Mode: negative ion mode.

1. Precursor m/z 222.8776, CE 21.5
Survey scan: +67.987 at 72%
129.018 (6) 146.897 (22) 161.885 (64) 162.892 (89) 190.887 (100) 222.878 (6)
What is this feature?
Likely inorganic or metal-containing ion. Observed at 27.6 min.

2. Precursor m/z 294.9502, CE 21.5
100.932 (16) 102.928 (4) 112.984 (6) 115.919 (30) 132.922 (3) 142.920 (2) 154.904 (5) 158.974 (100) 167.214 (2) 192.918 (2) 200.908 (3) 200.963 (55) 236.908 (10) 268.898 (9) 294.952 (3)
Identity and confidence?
Likely inorganic or metal-containing ion. Observed at 27.6 min.

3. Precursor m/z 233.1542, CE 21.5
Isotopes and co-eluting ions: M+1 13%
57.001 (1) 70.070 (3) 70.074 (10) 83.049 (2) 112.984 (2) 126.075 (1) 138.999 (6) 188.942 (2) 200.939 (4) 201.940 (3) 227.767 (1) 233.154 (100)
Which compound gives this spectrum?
Likely inorganic or metal-containing ion. This scan alone may not settle the call. Observed at 27.6 min.

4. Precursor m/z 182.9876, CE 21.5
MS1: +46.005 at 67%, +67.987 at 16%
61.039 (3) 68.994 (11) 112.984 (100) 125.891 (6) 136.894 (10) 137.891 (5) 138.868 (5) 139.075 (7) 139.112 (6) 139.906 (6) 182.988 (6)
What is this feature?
Likely inorganic or metal-containing ion. This scan alone may not settle the call. Observed at 27.6 min.

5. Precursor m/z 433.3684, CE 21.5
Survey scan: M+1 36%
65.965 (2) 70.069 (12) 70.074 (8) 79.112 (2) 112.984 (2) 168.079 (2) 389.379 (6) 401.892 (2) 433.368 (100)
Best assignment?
Ion formula C28H49O3-; adduct and structure open. This scan alone may not settle the call. Observed at 27.7 min.

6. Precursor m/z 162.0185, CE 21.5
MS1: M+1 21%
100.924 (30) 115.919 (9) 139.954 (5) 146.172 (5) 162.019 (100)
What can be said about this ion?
Likely inorganic or metal-containing ion. Observed at 27.7 min.

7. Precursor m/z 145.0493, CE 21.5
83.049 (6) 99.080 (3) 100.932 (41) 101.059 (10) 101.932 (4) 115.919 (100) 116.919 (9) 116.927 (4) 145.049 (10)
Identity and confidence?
Likely inorganic or metal-containing ion. The spectrum may be mixed. Observed at 27.7 min.

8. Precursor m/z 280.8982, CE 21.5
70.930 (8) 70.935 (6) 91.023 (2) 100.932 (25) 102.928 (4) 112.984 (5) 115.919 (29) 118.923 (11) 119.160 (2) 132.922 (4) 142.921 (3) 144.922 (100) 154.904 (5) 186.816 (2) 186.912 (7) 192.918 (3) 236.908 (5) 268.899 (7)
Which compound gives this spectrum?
Likely inorganic or metal-containing ion. Observed at 27.7 min.

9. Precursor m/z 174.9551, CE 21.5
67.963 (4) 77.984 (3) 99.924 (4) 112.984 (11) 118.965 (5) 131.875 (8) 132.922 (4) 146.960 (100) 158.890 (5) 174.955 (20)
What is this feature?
Likely inorganic or metal-containing ion. Observed at 27.7 min.

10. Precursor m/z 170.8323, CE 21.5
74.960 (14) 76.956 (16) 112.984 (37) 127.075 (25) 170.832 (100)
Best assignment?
Likely inorganic or metal-containing ion. The spectrum may be mixed. Observed at 27.7 min.

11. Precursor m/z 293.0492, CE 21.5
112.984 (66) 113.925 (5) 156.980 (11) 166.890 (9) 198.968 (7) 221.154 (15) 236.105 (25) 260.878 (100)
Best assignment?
Likely inorganic or metal-containing ion. The spectrum may be mixed. Observed at 27.7 min.

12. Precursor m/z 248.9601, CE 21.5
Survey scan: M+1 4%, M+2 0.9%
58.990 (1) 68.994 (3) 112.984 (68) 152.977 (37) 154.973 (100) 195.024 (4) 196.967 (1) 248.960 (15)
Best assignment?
Likely inorganic or metal-containing ion. Observed at 27.7 min.

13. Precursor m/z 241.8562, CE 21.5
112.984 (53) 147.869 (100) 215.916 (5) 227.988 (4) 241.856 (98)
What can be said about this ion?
Likely inorganic or metal-containing ion. Observed at 27.7 min.

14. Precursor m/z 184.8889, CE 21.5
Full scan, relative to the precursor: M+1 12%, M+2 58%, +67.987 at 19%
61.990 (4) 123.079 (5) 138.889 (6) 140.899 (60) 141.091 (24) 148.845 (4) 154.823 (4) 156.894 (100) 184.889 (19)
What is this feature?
Precursor loses CO to 156.894, CO2 to 140.899. Observed at 27.7 min.

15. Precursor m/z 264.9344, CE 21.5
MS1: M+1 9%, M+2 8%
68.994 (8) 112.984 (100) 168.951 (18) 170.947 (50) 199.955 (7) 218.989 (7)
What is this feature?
Likely inorganic or metal-containing ion. Observed at 27.7 min.

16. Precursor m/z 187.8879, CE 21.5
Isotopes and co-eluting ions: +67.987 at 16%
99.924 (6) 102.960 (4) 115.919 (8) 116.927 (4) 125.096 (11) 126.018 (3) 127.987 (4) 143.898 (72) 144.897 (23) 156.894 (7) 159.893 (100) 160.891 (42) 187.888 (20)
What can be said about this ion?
Likely inorganic or metal-containing ion. Observed at 27.7 min.

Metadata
Organism or sample type: Solanum lycopersicum
Mass spectrometer: Thermo Q Exactive Plus Orbitrap
Method: C30 reversed phase, negative mode
Extract: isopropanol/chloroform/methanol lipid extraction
Treatment: hypoxia (48 h waterlogging)
Strain: Moneymaker
Material: roots
Study: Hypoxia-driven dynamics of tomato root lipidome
